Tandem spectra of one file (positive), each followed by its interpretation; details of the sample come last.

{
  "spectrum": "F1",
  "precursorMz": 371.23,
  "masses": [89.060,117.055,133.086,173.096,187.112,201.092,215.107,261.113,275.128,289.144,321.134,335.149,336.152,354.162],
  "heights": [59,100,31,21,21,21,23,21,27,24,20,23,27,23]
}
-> Small ions: 133.086 C6H13O3+, 117.055 C5H9O3+, 89.060 C4H9O2+. tR 5.5 min.

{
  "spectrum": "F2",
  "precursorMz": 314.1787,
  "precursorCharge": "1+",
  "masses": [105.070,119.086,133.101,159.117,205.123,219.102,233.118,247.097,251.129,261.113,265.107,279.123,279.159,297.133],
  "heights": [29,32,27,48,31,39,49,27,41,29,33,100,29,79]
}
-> Small ions: 133.101 C10H13+, 119.086 C9H11+, 105.070 C8H9+. tR 5.5 min.

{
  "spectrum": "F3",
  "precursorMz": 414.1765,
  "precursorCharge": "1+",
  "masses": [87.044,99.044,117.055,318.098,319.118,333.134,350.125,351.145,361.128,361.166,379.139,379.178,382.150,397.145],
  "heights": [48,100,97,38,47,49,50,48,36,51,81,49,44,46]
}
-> Small ions: 117.055 C5H9O3+, 99.044 C5H7O2+, 87.044 C4H7O2+. tR 5.4 min.

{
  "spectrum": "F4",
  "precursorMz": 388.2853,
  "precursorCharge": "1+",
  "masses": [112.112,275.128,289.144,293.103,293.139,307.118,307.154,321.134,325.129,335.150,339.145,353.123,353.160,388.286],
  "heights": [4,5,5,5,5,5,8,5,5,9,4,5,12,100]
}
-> Small ions: 112.112 C7H14N+. tR 5.5 min.

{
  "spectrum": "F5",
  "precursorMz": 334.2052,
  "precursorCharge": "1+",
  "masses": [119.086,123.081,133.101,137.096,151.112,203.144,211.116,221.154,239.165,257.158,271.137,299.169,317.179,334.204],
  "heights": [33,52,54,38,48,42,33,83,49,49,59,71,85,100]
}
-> Small ions: 133.101 C10H13+, 123.081 C8H11O+, 119.086 C9H11+. tR 5.5 min.

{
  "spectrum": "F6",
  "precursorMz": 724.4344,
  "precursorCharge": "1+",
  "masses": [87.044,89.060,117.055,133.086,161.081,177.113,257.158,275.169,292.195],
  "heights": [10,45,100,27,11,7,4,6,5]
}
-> Small ions: 161.081 C7H13O4+, 133.086 C6H13O3+, 117.055 C5H9O3+, 89.060 C4H9O2+, 87.044 C4H7O2+. tR 5.5 min.

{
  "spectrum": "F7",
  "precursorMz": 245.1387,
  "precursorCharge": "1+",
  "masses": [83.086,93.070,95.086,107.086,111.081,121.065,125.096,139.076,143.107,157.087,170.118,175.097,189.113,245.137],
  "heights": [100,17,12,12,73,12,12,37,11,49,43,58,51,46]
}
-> Small ions: 170.118 C9H16NO2+, 157.087 C8H13O3+, 143.107 C8H15O2+, 139.076 C8H11O2+, 125.096 C8H13O+, 111.081 C7H11O+, 107.086 C8H11+, 95.086 C7H11+, 93.070 C7H9+, 83.086 C6H11+. tR 5.6 min.

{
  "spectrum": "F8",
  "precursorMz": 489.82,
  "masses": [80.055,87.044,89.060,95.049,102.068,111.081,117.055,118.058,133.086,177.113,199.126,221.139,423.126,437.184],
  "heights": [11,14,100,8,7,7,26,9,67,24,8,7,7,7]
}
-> Small ions: 133.086 C6H13O3+, 117.055 C5H9O3+, 111.081 C7H11O+, 95.049 C6H7O+, 89.060 C4H9O2+, 87.044 C4H7O2+. tR 5.5 min.

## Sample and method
Source given for the study: environmental samples
Mass spectrometer: Q Exactive
Preparation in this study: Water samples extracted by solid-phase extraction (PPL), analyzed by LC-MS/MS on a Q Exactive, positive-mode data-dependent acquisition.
Extract: solid-phase extraction (PPL)
Setting: coral reef, Moorea
Material: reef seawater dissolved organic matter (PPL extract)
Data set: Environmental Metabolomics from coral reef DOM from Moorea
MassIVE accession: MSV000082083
